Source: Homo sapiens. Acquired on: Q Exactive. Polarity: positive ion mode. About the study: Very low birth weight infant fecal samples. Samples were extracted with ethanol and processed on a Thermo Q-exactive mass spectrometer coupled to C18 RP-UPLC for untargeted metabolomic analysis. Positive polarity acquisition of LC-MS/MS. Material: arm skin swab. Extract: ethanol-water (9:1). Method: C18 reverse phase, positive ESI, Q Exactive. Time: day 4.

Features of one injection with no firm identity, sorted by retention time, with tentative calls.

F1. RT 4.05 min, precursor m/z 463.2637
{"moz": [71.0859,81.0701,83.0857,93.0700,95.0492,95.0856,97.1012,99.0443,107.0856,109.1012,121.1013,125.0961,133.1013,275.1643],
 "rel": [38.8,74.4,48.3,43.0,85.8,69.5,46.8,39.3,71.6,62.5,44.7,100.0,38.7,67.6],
 "label": ["C5H11+","C6H9+","C6H11+","C7H9+","C6H7O+","C7H11+","C7H13+","C5H7O2+","C8H11+","C8H13+","","","C10H13+","C17H23O3+ (C7H17NaO4 lost)"]}
Tentative composition C24H40NaO7+. Another ion of the same compound would help confirm this.

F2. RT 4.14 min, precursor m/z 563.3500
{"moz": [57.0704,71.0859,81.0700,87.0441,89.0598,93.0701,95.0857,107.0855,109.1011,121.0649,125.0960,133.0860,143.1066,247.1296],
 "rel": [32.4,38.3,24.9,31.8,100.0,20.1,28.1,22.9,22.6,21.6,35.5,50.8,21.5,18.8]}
Fragments with one fitting formula: 109.1011 C8H13+, 107.0855 C8H11+, 95.0857 C7H11+, 93.0701 C7H9+, 89.0598 C4H9O2+, 87.0441 C4H7O2+, 81.0700 C6H9+, 71.0859 C5H11+, 57.0704 C4H9+. Often a marker: 89.0598 (polyethylene glycol unit); isomers are possible.

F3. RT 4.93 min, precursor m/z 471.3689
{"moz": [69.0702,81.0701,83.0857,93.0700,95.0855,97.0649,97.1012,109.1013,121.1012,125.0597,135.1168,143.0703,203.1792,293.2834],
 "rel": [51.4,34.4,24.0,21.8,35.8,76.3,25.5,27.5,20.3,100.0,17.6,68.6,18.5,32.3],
 "label": ["C5H9+","C6H9+","C6H11+","C7H9+","C7H11+","C6H9O+","C7H13+","C8H13+","","C7H9O2+","C10H15+","C7H11O3+","C15H23+","C20H37O+ (C7H14O5 lost)"]}
Tentative composition C27H51O6+. Another ion of the same compound would help confirm this.

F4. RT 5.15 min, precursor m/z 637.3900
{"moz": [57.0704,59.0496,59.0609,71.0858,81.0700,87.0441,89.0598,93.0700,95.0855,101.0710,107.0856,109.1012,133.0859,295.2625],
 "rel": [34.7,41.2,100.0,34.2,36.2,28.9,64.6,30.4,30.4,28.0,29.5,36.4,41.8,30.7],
 "label": ["C4H9+","C3H7O+","","C5H11+","C6H9+","C4H7O2+","C4H9O2+","C7H9+","C7H11+","","C8H11+","C8H13+","C6H13O3+",""]}
Tentative composition C33H58NaO10+. This spectrum alone may not be enough to confirm it.

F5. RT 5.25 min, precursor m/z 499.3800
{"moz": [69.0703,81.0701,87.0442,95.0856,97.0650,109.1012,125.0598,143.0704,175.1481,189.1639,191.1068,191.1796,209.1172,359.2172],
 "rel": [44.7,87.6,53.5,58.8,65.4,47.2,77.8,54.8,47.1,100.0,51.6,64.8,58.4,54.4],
 "label": ["C5H9+","C6H9+","C4H7O2+","C7H11+","C6H9O+","C8H13+","C7H9O2+","C7H11O3+","C13H19+","C14H21+","C12H15O2+","C14H23+","C12H17O3+",""]}
Tentative composition C32H51O4+.

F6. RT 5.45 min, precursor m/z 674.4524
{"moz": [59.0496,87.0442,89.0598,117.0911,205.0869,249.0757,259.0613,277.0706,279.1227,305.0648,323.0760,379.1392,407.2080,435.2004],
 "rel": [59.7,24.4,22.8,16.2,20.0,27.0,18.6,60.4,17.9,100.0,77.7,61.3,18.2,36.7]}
Fragments with one fitting formula: 89.0598 C4H9O2+, 87.0442 C4H7O2+, 59.0496 C3H7O+. Often a marker: 89.0598 (polyethylene glycol unit); isomers are possible.

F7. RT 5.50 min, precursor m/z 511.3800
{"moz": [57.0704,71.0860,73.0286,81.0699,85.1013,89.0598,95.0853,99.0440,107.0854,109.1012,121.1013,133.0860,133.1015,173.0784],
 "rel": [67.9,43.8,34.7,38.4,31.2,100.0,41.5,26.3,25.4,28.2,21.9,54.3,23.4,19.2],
 "label": ["C4H9+","C5H11+","C3H5O2+","C6H9+","C6H13+","","C7H11+","C5H7O2+","C8H11+","C8H13+","","","C10H13+",""]}
Tentative composition C33H51O4+. Likely class: Prenol lipids. This scan alone may not settle the call.

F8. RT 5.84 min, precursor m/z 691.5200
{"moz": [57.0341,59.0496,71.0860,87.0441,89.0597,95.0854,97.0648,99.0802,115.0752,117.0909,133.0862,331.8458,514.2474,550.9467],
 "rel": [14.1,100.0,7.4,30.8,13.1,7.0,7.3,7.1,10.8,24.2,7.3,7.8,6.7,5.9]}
Fragments with one fitting formula: 95.0854 C7H11+, 89.0597 C4H9O2+, 87.0441 C4H7O2+, 71.0860 C5H11+, 59.0496 C3H7O+, 57.0341 C3H5O+.

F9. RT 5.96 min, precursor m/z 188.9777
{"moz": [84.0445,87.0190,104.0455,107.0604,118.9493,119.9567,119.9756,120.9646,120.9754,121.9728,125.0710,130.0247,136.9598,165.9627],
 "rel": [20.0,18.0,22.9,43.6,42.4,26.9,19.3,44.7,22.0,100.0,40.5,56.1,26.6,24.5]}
Reads as inorganic or metal-containing ion. This scan alone may not settle the call.

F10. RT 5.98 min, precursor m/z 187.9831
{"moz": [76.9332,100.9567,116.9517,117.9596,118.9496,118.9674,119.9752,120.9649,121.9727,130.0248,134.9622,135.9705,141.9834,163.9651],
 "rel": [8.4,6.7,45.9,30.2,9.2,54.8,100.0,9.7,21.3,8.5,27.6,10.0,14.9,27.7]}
Reads as inorganic or metal-containing ion.

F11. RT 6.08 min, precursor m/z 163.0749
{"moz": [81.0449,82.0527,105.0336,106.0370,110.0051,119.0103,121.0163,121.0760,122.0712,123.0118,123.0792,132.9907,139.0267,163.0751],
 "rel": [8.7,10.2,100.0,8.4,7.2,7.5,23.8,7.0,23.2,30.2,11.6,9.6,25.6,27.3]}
Composition C10H11O2+; not identified further.

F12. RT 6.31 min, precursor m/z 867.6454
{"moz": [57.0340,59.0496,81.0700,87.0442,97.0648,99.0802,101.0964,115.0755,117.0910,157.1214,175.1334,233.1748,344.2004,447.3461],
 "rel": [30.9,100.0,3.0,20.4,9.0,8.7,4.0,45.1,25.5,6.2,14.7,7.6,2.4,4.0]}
Fragments with one fitting formula: 87.0442 C4H7O2+, 59.0496 C3H7O+, 57.0340 C3H5O+.

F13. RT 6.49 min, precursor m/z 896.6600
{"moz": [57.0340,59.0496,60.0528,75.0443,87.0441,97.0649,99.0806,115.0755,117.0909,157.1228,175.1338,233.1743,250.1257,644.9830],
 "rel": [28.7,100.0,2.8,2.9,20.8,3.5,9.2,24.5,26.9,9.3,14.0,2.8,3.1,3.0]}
Fragments with one fitting formula: 157.1228 C9H17O2+, 87.0441 C4H7O2+, 59.0496 C3H7O+, 57.0340 C3H5O+.

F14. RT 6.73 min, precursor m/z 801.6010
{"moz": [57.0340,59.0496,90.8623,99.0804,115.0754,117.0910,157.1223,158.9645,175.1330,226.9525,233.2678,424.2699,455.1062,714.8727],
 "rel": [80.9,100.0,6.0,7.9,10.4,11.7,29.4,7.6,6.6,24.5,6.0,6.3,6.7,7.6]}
Fragments with one fitting formula: 59.0496 C3H7O+, 57.0340 C3H5O+.

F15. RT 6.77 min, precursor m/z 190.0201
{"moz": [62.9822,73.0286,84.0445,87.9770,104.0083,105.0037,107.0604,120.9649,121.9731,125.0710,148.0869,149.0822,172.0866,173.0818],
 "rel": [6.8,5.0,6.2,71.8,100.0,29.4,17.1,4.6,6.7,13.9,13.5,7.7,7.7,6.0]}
No confident match or formula.

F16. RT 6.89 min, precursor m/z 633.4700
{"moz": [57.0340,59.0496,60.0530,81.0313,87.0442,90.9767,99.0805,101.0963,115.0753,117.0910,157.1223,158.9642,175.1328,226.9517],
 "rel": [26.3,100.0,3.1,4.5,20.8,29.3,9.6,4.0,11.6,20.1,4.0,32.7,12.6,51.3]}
Fragments with one fitting formula: 87.0442 C4H7O2+, 59.0496 C3H7O+, 57.0340 C3H5O+.

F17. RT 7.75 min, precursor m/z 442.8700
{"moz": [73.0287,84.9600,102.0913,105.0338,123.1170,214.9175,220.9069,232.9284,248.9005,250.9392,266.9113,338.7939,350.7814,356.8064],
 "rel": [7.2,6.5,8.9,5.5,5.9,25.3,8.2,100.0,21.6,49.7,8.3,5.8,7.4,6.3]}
Reads as inorganic or metal-containing ion.

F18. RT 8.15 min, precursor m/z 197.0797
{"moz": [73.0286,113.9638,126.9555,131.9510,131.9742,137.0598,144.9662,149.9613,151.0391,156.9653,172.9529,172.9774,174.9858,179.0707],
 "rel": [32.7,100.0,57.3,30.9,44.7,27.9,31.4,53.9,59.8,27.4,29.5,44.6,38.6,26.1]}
Tentative composition C10H13O4+. Much of the strong signal is not assigned to this ion.

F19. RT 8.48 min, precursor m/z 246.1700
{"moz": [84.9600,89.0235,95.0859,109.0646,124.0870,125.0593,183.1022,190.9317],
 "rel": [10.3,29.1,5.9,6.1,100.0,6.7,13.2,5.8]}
Tentative composition C12H24NO4+.

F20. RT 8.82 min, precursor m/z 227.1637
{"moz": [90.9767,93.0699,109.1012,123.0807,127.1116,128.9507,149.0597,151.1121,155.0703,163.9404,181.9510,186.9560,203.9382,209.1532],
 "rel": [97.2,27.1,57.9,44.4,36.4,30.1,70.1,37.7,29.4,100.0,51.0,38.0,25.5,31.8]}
C13H23O3+; most likely C13H22O3 as [M+H]+. No structure assigned. Much of the strong signal is not assigned to this ion.
